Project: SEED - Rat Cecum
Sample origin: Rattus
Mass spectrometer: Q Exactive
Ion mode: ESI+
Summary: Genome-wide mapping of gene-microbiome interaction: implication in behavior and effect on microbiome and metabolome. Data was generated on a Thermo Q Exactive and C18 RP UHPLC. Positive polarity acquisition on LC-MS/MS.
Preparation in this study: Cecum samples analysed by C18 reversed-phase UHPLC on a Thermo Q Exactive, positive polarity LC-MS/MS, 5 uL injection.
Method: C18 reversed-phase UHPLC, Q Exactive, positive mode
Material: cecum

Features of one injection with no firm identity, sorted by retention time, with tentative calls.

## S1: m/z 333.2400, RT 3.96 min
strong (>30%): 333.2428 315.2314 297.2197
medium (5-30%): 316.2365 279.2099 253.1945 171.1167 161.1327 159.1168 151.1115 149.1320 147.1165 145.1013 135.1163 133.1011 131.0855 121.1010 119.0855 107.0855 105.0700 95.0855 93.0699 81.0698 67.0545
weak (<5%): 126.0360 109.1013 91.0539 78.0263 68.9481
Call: Losses from the precursor: 2 H2O to 297.2197. Fragments with one fitting formula: 151.1115 C10H15O+, 149.1320 C11H17+, 135.1163 C10H15+, 133.1011 C10H13+, 131.0855 C10H11+, 121.1010 C9H13+, 119.0855 C9H11+, 109.1013 C8H13+, 107.0855 C8H11+, 105.0700 C8H9+, 95.0855 C7H11+, 93.0699 C7H9+, 91.0539 C7H7+, 81.0698 C6H9+, 67.0545 C5H7+.

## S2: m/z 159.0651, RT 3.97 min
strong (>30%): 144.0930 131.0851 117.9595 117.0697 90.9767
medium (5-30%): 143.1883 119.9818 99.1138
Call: Ion formula probably C7H11O4+. This scan alone may not settle the call.

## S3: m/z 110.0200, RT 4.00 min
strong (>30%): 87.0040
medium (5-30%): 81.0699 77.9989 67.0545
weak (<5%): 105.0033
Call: Reads as magnesium adduct ion (MgC2H4N3O+). This scan alone may not settle the call.

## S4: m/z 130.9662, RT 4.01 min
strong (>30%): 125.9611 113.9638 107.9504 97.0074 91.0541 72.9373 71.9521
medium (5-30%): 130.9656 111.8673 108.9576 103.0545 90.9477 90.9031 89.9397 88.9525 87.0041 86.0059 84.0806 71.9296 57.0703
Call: Likely inorganic or metal-containing ion.

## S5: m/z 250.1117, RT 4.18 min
strong (>30%): 250.1115 [precursor] 182.0493 [C6H8N5S+]
medium (5-30%): 194.0492 [C7H8N5S+] 69.0701 [C5H9+]
Call: [M+H]+ of C11H15N5S; best candidate, uncertain: N-(3-methylbut-2-enyl)-2-methylsulfanyl-7H-purin-6-amine, CSc1nc(NCC=C(C)C)c2[nH]cnc2n1.
Candidates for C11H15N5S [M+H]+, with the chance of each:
N-(3-methylbut-2-enyl)-2-methylsulfanyl-7H-purin-6-amine, CSc1nc(NCC=C(C)C)c2[nH]cnc2n1 (0.62)
something else (0.38)

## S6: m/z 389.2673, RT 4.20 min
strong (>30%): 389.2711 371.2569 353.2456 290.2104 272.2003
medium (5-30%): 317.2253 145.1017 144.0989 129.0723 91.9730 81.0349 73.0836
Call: Ion formula C24H37O4+; adduct and structure open. This scan alone may not settle the call.

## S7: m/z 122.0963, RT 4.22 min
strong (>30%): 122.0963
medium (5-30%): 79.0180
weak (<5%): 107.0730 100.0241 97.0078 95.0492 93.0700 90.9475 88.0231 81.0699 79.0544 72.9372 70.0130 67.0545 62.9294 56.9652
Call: Ion C8H12N+, likely [M+H]+ of C8H11N; structure open.

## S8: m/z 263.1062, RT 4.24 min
strong (>30%): 263.1060 [precursor] 245.0958 [C18H13O+]
medium (5-30%): 248.0831 [C17H12O2+•] 246.1000 235.1118 [C17H15O+] 217.1023 135.0442 [C8H7O2+]
weak (<5%): 233.0965 [C17H13O+] 220.0895 136.9462 119.0488 [C8H7O+] 91.0545 [C7H7+] 59.0201 53.9613
Call: Ion C18H15O2+, likely [M+H]+ of C18H14O2; structure open.

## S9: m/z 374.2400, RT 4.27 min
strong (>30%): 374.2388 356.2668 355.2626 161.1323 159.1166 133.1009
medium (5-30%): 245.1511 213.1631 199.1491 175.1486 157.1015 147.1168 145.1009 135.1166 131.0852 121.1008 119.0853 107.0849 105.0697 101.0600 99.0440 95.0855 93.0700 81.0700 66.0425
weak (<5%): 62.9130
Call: Fragments with one fitting formula: 161.1323 C12H17+, 159.1166 C12H15+, 157.1015 C12H13+, 147.1168 C11H15+, 145.1009 C11H13+, 135.1166 C10H15+, 133.1009 C10H13+, 131.0852 C10H11+, 121.1008 C9H13+, 119.0853 C9H11+, 107.0849 C8H11+, 105.0697 C8H9+, 101.0600 C5H9O2+, 99.0440 C5H7O2+, 95.0855 C7H11+, 93.0700 C7H9+, 81.0700 C6H9+.

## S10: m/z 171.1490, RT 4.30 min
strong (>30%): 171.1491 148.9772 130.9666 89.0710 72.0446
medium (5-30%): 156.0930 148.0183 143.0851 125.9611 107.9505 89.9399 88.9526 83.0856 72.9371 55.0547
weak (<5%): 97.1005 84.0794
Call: Ion formula probably C9H19N2O+.

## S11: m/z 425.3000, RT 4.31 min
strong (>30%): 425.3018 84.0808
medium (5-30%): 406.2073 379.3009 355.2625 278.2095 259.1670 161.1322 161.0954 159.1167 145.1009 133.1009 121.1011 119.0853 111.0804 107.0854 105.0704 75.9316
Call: Tentative formulas, best first: C23H41N2O5+, score 0.44. Fragments with one fitting formula: 161.1322 C12H17+, 159.1167 C12H15+, 145.1009 C11H13+, 133.1009 C10H13+, 121.1011 C9H13+, 119.0853 C9H11+, 111.0804 C7H11O+, 107.0854 C8H11+, 105.0704 C8H9+, 84.0808 C5H10N+. Often a marker: 84.0808 (lysine or pipecolate immonium); isomers are possible.

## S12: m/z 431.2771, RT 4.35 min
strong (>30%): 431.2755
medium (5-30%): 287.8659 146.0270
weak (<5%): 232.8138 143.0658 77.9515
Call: Ion formula probably C24H40NaO5+. This scan alone may not settle the call.

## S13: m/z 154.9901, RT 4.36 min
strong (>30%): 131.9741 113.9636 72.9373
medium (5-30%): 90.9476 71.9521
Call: Likely inorganic or metal-containing ion.

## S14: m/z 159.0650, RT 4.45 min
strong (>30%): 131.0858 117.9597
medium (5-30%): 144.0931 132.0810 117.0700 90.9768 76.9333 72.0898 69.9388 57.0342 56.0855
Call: Likely inorganic or metal-containing ion. This scan alone may not settle the call.

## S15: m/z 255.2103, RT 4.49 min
strong (>30%): 255.2104 [precursor]
medium (5-30%): 173.1326 [C13H17+] 159.1169 [C12H15+] 145.1012 [C11H13+]
weak (<5%): 232.9284 204.9323 185.1319 [C14H17+] 167.9488 161.1316 [C12H17+] 147.1167 [C11H15+] 133.1017 [C10H13+] 109.1016 [C8H13+] 107.0847 [C8H11+] 105.1276 105.0697 [C8H9+] 95.0858 [C7H11+] 93.0697 [C7H9+] 62.9204
Call: Tentatively androst-5-en-3beta,17beta-diol, CC12CCC(O)CC1=CCC1C2CCC2(C)C(O)CCC12 or a related isomer (C19H30O2, [M+H-2H2O]+). Class: Steroids and steroid derivatives.
Candidates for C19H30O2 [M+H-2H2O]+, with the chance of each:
androst-5-en-3beta,17beta-diol, CC12CCC(O)CC1=CCC1C2CCC2(C)C(O)CCC12 (0.38)
CC12C=CCC1C1C(O)CC3CC(O)CCC3(C)C1CC2 (0.13)
Cetadiol, CC12CCC3C(CC=C4CC(O)CCC43C)C1CC(O)C2 (0.05)
something else (0.44)

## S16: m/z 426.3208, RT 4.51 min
strong (>30%): 373.2741 [C24H37O3+] 355.2630 [C24H35O2+] 337.2515 [C24H33O+]
medium (5-30%): 356.2668 319.2432 241.1948 213.1647 199.1478 [C15H19+] 187.1477 [C14H19+] 175.1480 [C13H19+] 173.1326 [C13H17+] 161.1327 [C12H17+] 159.1168 [C12H15+] 149.1324 [C11H17+] 147.1167 [C11H15+] 145.1013 [C11H13+] 135.1167 [C10H15+] 133.1012 [C10H13+] 119.0853 [C9H11+] 109.1009 [C8H13+] 107.0856 [C8H11+] 95.0854 [C7H11+] 81.0700 [C6H9+]
weak (<5%): 374.2757 207.1380 [C13H19O2+] 195.1372 [C12H19O2+] 177.1269 [C12H17O+] 123.0800 [C8H11O+] 121.1009 [C9H13+]
Call: [M+NH4]+ of C24H40O5, probably Muricholic acid, CC(CCC(=O)O)C1CCC2C3C(O)C(O)C4CC(O)CCC4(C)C3CCC12C. Class: Steroids and steroid derivatives.
Candidates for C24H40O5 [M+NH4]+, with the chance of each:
Muricholic acid, CC(CCC(=O)O)C1CCC2C3C(O)C(O)C4CC(O)CCC4(C)C3CCC12C (0.73)
CC(CCC(=O)O)C1CCC2C3C(O)CC4CC(O)CCC4(C)C3C(O)CC12C (0.05)
something else (0.22)
